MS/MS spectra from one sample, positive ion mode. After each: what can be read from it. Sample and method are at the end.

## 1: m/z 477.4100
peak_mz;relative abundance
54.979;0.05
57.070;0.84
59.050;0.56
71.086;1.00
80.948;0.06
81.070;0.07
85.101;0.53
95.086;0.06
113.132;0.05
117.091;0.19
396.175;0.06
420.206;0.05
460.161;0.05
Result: Tentative formulas, best first: C34H53O+ 0.60. Under C34H53O+: main product ions: 113.132 C8H17+, 95.086 C7H11+, 85.101 C6H13+, 81.070 C6H9+, 71.086 C5H11+, 59.050 C3H7O+, 57.070 C4H9+. Observed at 9.3 min.

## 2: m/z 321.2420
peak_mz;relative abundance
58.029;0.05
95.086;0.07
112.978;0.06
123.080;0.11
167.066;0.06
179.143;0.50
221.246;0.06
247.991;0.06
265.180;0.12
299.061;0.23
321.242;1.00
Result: Best ion formula, uncertain: C20H33O3+. Possibly formed in the source. Observed at 9.8 min.
Peak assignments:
  95.086 C7H11+
  123.080 C8H11O+
  179.143 C12H19O+
  265.180 C16H25O3+ loss of C4H8
  321.242 C20H33O3+ (precursor)

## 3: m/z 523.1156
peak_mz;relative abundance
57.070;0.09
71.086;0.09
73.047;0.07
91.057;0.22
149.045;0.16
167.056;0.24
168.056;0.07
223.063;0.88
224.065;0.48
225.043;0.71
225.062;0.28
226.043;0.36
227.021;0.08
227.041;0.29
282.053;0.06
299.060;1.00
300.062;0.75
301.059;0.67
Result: Reads as siloxane background ion. Observed at 9.4 min.

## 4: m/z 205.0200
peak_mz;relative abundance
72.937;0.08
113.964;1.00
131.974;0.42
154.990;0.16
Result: Reads as inorganic or metal-containing ion. Observed at 11.9 min.

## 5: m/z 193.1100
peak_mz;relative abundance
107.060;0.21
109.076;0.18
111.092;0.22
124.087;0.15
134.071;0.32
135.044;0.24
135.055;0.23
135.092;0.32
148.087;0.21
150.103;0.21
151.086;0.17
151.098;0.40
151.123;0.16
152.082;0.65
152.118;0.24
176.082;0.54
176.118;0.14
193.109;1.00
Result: Low-mass fragments fit 152.082 C7H10N3O+, 151.098 C7H11N4+, 151.086 C8H11N2O+, 150.103 C8H12N3+, 148.087 C8H10N3+, 135.092 C8H11N2+, 134.071 C7H8N3+, 124.087 C6H10N3+, 111.092 C6H11N2+, 109.076 C6H9N2+, 107.060 C6H7N2+. Observed at 11.8 min.

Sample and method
Species: Escherichia coli
Instrument: Q Exactive
Preparation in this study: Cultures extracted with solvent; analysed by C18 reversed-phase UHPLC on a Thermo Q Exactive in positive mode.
Method: C18 RP-UHPLC positive, Q Exactive
Data set: cheese cultures - Jan 2018
Keywords: cheese, bacteria, fungi, untargeted
MassIVE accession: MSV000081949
